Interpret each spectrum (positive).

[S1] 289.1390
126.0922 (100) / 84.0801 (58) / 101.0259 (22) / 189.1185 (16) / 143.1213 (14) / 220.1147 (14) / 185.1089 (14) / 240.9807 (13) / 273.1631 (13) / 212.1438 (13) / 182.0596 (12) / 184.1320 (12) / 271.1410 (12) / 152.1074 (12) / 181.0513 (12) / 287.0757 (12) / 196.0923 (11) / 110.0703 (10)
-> Best ion formula, uncertain: C12H21N2O6+. tR 0.6 min.

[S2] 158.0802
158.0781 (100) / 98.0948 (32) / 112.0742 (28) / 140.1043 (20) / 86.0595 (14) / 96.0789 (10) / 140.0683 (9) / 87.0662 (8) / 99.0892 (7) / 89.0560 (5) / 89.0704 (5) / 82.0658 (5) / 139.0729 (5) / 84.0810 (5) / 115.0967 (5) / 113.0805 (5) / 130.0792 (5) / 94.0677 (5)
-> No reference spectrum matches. No confident formula. Losses from the precursor: H2O to 140.0683, CH2O2 to 112.0742. Small ions: 89.0704 C3H9N2O+, 86.0595 C4H8NO+, 84.0810 C5H10N+. Possible markers: 84.0810 (lysine or pipecolate immonium). tR 0.8 min.

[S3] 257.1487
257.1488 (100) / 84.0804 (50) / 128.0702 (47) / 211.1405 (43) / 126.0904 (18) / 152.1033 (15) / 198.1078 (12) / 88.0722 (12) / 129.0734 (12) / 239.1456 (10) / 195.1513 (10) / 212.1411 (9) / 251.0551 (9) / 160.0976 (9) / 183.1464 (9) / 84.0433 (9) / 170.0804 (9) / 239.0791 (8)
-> Ion C12H21N2O4+, likely [M+H]+ of C12H20N2O4; structure open. tR 1.2 min.

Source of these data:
Organism: Homo sapiens
MS platform: maXis
Run details: material: feces; extract: methanol-water (1:1); method: reverse phase C18, ESI positive, maXis II; clinical group: healthy
Title: twin study
Tags: fecal, NAFLD, twins
